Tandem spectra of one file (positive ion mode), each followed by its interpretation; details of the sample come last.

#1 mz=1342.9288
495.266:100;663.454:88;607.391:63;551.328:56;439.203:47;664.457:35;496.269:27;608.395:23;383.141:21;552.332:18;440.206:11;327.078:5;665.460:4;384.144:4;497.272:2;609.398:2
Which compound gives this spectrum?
Best ion formula, uncertain: C84H130NO8P2+. This ion alone may not settle the call. Some main peaks are unassigned, so the spectrum may be mixed. Retention 354 s.

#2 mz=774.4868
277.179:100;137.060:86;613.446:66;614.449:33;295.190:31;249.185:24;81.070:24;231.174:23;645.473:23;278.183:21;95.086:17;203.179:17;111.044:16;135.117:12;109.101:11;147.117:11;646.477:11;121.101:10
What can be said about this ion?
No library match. No formula scored well. Fragments with one fitting formula: 147.117 C11H15+, 135.117 C10H15+, 109.101 C8H13+, 95.086 C7H11+, 81.070 C6H9+. Retention 360 s.

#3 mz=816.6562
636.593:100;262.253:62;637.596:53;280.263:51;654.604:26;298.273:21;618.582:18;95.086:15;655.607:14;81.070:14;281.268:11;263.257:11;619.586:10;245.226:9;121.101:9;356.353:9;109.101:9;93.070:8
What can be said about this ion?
Ion C46H90NO10+, likely [M+H]+ of C46H89NO10; structure open. (p = 0.85). Retention 362 s.
Peak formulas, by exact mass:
- 81.070 C6H9+
- 93.070 C7H9+
- 95.086 C7H11+
- 109.101 C8H13+
- 245.226 C18H29+
- 262.253 C18H32N+
- 280.263 C18H34NO+
- 298.273 C18H36NO2+
- 356.353 C22H46NO2+
- 618.582 C40H76NO3+ (C6H14O7 lost)
- 636.593 C40H78NO4+ (C6H12O6 lost)
- 654.604 C40H80NO5+ (C6H10O5 lost)
- 655.607 C44H79O3+ (C2H11NO7 lost)

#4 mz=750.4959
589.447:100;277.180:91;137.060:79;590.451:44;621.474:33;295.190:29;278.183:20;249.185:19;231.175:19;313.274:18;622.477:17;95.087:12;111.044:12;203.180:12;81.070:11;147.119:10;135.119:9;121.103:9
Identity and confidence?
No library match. No formula scored well. Fragments with one fitting formula: 111.044 C6H7O2+, 81.070 C6H9+. Retention 362 s.

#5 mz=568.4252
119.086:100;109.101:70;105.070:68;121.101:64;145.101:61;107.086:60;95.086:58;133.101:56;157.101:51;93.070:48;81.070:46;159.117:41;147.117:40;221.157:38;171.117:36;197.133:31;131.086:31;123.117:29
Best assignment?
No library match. Candidate ion formulas, none certain: C29H62NO7S+ (100% of fragment height). Fragments with one fitting formula: 171.117 C13H15+, 159.117 C12H15+, 157.101 C12H13+, 147.117 C11H15+, 145.101 C11H13+, 133.101 C10H13+, 131.086 C10H11+, 123.117 C9H15+, 119.086 C9H11+, 109.101 C8H13+, 107.086 C8H11+, 105.070 C8H9+, 95.086 C7H11+, 93.070 C7H9+, 81.070 C6H9+. Retention 354 s.

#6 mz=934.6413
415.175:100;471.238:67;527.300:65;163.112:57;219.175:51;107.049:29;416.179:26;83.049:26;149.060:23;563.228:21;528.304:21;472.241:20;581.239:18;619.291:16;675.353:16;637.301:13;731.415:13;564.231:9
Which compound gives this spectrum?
[M+NH4]+ of C56H84O10, probably CC(C)(C)c1cc(CCC(=O)OCC(CO)(COC(=O)CCc2cc(C(C)(C)C)c(O)c(C(C)(C)C)c2)COC(=O)CCc2cc(C(C)(C)C)c(O)c(C(C)(C)C)c2)cc(C(C)(C)C)c1O. (p = 0.75). Retention 361 s.
Possible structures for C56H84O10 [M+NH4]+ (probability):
- CC(C)(C)c1cc(CCC(=O)OCC(CO)(COC(=O)CCc2cc(C(C)(C)C)c(O)c(C(C)(C)C)c2)COC(=O)CCc2cc(C(C)(C)C)c(O)c(C(C)(C)C)c2)cc(C(C)(C)C)c1O 75%
- something else 25%
Peak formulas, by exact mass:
- 83.049 C5H7O+
- 107.049 C7H7O+ hydroxybenzyl
- 149.060 C9H9O2+
- 163.112 C11H15O+
- 219.175 C15H23O+ from *Cc1cc(C(C)(C)C)c(O)c(C(C)(C)C)c1
- 415.175 C23H27O7+
- 471.238 C27H35O7+
- 527.300 C31H43O7+
- 581.239 C32H37O10+
- 637.301 C36H45O10+

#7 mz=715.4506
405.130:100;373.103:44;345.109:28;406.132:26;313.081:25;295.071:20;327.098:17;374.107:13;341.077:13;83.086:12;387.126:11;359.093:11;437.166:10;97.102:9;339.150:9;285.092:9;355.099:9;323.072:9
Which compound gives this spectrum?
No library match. No formula scored well. Fragments with one fitting formula: 83.086 C6H11+. Retention 361 s.

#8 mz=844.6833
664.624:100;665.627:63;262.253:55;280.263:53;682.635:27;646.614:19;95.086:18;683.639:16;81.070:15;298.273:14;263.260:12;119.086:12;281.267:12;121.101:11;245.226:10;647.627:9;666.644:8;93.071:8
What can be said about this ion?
Ion C48H94NO10+, likely [M+H]+ of C48H93NO10; structure open. A better scan would help confirm this. (p = 0.75). Retention 356 s.
Peak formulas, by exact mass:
- 81.070 C6H9+
- 93.071 C7H9+
- 95.086 C7H11+
- 119.086 C9H11+
- 245.226 C18H29+
- 262.253 C18H32N+
- 280.263 C18H34NO+
- 298.273 C18H36NO2+
- 646.614 C42H80NO3+ (C6H14O7 lost)
- 664.624 C42H82NO4+ (C6H12O6 lost)
- 665.627 C46H81O2+ (C2H13NO8 lost)
- 682.635 C42H84NO5+ (C6H10O5 lost)

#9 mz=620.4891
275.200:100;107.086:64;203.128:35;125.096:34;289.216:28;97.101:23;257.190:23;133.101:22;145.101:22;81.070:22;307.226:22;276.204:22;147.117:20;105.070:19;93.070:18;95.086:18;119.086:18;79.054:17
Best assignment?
Best ion formula, uncertain: C37H66NO6+. (p = 0.56). Retention 354 s.
Peak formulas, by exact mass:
- 79.054 C6H7+
- 81.070 C6H9+
- 93.070 C7H9+
- 95.086 C7H11+
- 97.101 C7H13+
- 105.070 C8H9+
- 107.086 C8H11+
- 119.086 C9H11+
- 125.096 C8H13O+
- 133.101 C10H13+
- 145.101 C11H13+
- 147.117 C11H15+
- 203.128 C10H19O4+
- 257.190 C18H25O+
- 275.200 C18H27O2+
- 289.216 C19H29O2+
- 307.226 C19H31O3+

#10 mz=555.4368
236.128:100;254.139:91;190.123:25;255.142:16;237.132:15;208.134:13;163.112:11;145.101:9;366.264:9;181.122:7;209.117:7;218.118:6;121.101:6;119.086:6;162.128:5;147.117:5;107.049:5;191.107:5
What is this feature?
Best ion formula, uncertain: C31H59N2O6+. (p = 0.57). Retention 356 s.
Peak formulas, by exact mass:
- 107.049 C7H7O+
- 119.086 C9H11+
- 145.101 C11H13+
- 147.117 C11H15+
- 162.128 C11H16N+
- 163.112 C11H15O+
- 181.122 C11H17O2+
- 190.123 C12H16NO+
- 191.107 C12H15O2+
- 208.134 C12H18NO2+
- 209.117 C12H17O3+
- 218.118 C13H16NO2+
- 236.128 C13H18NO3+
- 254.139 C13H20NO4+
- 366.264 C21H36NO4+ (C10H23NO2 lost)

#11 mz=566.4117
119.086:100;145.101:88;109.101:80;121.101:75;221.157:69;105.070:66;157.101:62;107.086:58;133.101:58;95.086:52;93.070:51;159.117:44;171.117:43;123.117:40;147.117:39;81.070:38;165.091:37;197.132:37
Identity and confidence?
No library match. No formula scored well. Fragments with one fitting formula: 171.117 C13H15+, 159.117 C12H15+, 157.101 C12H13+, 147.117 C11H15+, 145.101 C11H13+, 133.101 C10H13+, 123.117 C9H15+, 119.086 C9H11+, 109.101 C8H13+, 107.086 C8H11+, 105.070 C8H9+, 95.086 C7H11+, 93.070 C7H9+, 81.070 C6H9+. Retention 355 s.

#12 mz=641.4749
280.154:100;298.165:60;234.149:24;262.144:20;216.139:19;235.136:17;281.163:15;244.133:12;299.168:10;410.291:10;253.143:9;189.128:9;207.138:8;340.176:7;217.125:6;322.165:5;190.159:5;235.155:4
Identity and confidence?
Best ion formula, uncertain: C35H65N2O8+. (p = 0.67). Retention 354 s.
Peak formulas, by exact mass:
- 189.128 C13H17O+
- 190.159 C13H20N+
- 207.138 C13H19O2+
- 216.139 C14H18NO+
- 234.149 C14H20NO2+
- 235.136 C17H17N+•
- 244.133 C15H18NO2+
- 253.143 C14H21O4+
- 262.144 C15H20NO3+
- 280.154 C15H22NO4+
- 281.163 C15H23NO4+•
- 298.165 C15H24NO5+
- 322.165 C17H24NO5+
- 340.176 C17H26NO6+
- 410.291 C23H40NO5+

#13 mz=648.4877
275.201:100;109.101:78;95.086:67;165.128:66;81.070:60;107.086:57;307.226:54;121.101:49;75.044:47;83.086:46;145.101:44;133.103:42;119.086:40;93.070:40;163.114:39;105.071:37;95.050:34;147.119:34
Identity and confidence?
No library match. No formula scored well. Fragments with one fitting formula: 165.128 C11H17O+, 145.101 C11H13+, 119.086 C9H11+, 109.101 C8H13+, 107.086 C8H11+, 95.086 C7H11+, 95.050 C6H7O+, 93.070 C7H9+, 83.086 C6H11+, 81.070 C6H9+, 75.044 C3H7O2+. Retention 357 s.

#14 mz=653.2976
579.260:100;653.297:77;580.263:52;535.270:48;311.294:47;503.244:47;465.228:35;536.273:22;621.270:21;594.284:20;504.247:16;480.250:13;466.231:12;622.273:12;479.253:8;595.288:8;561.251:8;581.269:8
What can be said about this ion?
Best ion formula, uncertain: C37H41N4O7+. (p = 0.73). Retention 359 s.
Possible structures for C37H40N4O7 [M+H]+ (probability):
- C=Cc1c2[nH]c(c1C)C=C1N=C(C(=C(O)C(=O)OC)C3=NC(=CC4=NC(=C2)C(C)=C4CC)C(C)=C3C(=O)OC)C(CCC(=O)OC)C1C 20%
- C=CC1=C(C)C2=NC1=CC1=NC(=C(CC)C1=CO)C=C1N=C(C(CC(=O)OC)=C3NC(=C2)C(C)C3CCC(=O)OC)C(C(=O)OC)=C1C 4%
- C=Cc1c(C)c2cc3nc(c4c5nc(cc6[nH]c(cc1[nH]2)c(C)c6CC)C(C)=C5C(=O)OC4(OC)C(=O)OC)C(CCC(=O)OC)C3C 4%
- something else 72%
Peak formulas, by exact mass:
- 480.250 C27H34N3O5+ (C10H7NO2 lost)
- 561.251 C34H33N4O4+ (C3H8O3 lost)
- 579.260 C34H35N4O5+ (C3H6O2 lost)
- 621.270 C36H37N4O6+ (CH4O lost)
- 653.297 C37H41N4O7+ precursor

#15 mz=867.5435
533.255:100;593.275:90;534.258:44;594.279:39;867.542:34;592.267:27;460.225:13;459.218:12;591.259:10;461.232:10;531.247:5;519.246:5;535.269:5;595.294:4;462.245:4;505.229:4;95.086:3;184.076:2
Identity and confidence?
Best ion formula, uncertain: C55H71N4O5+. (p = 0.65). Retention 361 s.
Peak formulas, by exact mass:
- 462.245 C32H32NO2+
- 519.246 C37H31N2O+
- 533.255 C33H33N4O3+
- 535.269 C33H35N4O3+
- 591.259 C35H35N4O5+
- 592.267 C35H36N4O5+•
- 593.275 C35H37N4O5+
- 867.542 C55H71N4O5+ precursor

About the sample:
Sample origin: Zea mays
Acquired on: Q-Exactive
Study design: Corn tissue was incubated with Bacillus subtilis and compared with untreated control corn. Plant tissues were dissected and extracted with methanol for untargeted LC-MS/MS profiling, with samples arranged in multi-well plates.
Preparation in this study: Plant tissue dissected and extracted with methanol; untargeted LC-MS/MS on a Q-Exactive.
Extract: methanol
Treatment: untreated control
Material: corn plant tissue
Data set: Corn-Bacillus Interaction V
